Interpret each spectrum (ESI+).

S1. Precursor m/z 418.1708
m 10 to 30%: 231.102; 245.117; 259.096; 319.156; 401.141
s 30 to 70%: 273.114 [C16H17O4+]; 277.109 [C15H17O5+]; 291.125 [C16H19O5+]; 301.109 [C17H17O5+]; 305.104 [C16H17O6+]; 319.119 [C17H19O6+]; 323.115 [C16H19O7+]; 347.114 [C18H19O7+]; 355.141 [C17H23O8+]; 365.162
vs over 70%: 337.128; 365.125 [C18H21O8+]; 383.133
Likely formula C18H24O10 ([M+NH4]+, ion C18H28NO10+). Observed at 254 s.

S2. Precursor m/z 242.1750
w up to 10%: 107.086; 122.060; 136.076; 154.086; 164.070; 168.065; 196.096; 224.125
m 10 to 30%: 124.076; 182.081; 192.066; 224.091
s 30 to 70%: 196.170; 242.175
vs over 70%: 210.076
Ion formula probably C13H24NO3+. Some main peaks are unassigned, so the spectrum may be mixed. Observed at 227 s.

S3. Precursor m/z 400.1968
m 10 to 30%: 231.102; 259.097; 277.107; 291.123 [C16H19O5+]; 301.144 [C18H21O4+]; 305.102 [C16H17O6+]; 329.102; 329.139 [C19H21O5+]
s 30 to 70%: 273.113 [C16H17O4+]; 301.107 [C17H17O5+]; 319.118 [C17H19O6+]; 319.154 [C18H23O5+]; 337.128; 347.112; 347.150 [C19H23O6+]; 365.161 [C19H25O7+]; 383.134
vs over 70%: 365.124
Likely formula C19H26O8 ([M+NH4]+, ion C19H30NO8+). Observed at 253 s.

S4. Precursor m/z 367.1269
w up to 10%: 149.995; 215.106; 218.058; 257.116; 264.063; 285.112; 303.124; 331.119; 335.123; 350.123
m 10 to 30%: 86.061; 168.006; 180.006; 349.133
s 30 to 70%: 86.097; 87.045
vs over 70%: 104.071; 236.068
Likely metal adduct ion. Observed at 233 s.

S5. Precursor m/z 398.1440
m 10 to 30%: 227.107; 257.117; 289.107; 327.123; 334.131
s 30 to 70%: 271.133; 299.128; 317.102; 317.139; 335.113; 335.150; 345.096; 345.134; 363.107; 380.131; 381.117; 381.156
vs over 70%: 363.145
Ion formula C18H24NO9+; adduct and structure open. Observed at 234 s.

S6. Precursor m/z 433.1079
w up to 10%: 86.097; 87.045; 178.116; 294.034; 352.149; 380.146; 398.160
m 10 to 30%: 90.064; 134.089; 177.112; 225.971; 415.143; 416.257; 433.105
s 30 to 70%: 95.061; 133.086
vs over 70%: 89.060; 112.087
Fragments with one fitting formula: 133.086 C6H13O3+, 112.087 C5H10N3+, 95.061 C5H7N2+, 89.060 C4H9O2+, 87.045 C4H7O2+, 86.097 C5H12N+. No formula scored well. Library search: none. Observed at 229 s.

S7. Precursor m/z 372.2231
w up to 10%: 87.045 [C4H7O2+]; 161.081 [C7H13O4+]; 231.102; 245.117; 263.128; 273.112; 277.108; 301.107; 337.165; 355.195
m 10 to 30%: 89.060 [C4H9O2+]; 133.086 [C6H13O3+]; 291.123; 309.133; 319.118; 337.128; 355.139
vs over 70%: 117.055 [C5H9O3+]
Tentatively COC(=O)COCCOCCOCCOCCOCCOCCO or a related isomer (C15H30O9, [M+NH4]+). Class: Carboxylic acids and derivatives. Observed at 245 s.
Possible structures for C15H30O9 [M+NH4]+ (probability): COC(=O)COCCOCCOCCOCCOCCOCCO (17%) | O=C(O)CCOCCOCCOCCOCCOCCOCCO (4%) | none of these (79%)

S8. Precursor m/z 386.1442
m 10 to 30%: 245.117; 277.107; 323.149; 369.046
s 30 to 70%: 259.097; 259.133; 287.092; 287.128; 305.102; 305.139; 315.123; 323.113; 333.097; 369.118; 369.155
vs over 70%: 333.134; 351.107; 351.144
Likely formula C17H20O9 ([M+NH4]+, ion C17H24NO9+). Observed at 236 s.

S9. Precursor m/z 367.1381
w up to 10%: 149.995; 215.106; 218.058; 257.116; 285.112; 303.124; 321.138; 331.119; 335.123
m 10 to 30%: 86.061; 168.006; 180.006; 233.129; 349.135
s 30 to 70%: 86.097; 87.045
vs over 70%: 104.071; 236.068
Fragments with one fitting formula: 104.071 C4H10NO2+, 87.045 C4H7O2+, 86.097 C5H12N+, 86.061 C4H8NO+. No formula scored well. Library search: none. Observed at 231 s.

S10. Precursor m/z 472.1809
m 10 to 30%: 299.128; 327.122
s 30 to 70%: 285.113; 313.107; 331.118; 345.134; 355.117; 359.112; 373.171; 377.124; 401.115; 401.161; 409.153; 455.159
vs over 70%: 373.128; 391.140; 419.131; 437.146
Likely formula C21H26O11 ([M+NH4]+, ion C21H30NO11+). Observed at 237 s.

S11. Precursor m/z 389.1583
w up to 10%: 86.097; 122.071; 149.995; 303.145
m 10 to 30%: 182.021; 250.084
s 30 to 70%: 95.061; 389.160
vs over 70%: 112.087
Fragments with one fitting formula: 122.071 C6H8N3+, 112.087 C5H10N3+, 95.061 C5H7N2+, 86.097 C5H12N+. No formula scored well. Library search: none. Observed at 228 s.

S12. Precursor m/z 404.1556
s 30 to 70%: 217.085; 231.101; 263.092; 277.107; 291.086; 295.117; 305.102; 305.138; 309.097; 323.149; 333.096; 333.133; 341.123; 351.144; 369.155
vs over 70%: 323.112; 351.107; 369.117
Ion formula C17H26NO10+; adduct and structure open. This scan alone may not settle the call. Observed at 232 s.

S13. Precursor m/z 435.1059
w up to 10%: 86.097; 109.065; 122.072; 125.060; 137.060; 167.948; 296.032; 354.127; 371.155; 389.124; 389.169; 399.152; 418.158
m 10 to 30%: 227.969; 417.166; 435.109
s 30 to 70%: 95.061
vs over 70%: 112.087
Ion formula probably C19H24KO9+. Another ion of the same compound would help confirm this. Observed at 228 s.

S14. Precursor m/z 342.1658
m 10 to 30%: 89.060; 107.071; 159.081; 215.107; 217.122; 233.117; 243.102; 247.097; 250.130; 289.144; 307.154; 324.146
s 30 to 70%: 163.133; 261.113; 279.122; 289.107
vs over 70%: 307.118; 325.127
Candidate ion formulas, none certain: C15H24N3O6+ (96% of fragment height). If right, neutral C15H23N3O6, [M+H]+. Under C15H24N3O6+: fragment formulas: 250.130 C10H20NO6+, 247.097 C14H15O4+, 233.117 C14H17O3+, 217.122 C14H17O2+, 215.107 C14H15O2+, 163.133 C8H19O3+, 159.081 C11H11O+, 107.071 C4H11O3+, 89.060 C4H9O2+. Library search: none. Observed at 246 s.

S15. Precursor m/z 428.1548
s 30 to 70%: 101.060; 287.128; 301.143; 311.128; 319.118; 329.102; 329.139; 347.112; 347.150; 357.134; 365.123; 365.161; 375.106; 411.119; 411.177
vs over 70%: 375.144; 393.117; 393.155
Likely formula C19H22O10 ([M+NH4]+, ion C19H26NO10+). Observed at 253 s.

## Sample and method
Source given for the study: environmental samples
Mass spectrometer: Q Exactive
Preparation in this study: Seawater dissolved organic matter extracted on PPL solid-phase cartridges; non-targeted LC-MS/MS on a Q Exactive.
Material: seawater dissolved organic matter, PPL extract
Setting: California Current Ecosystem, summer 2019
Extract: PPL solid-phase extraction
Dataset: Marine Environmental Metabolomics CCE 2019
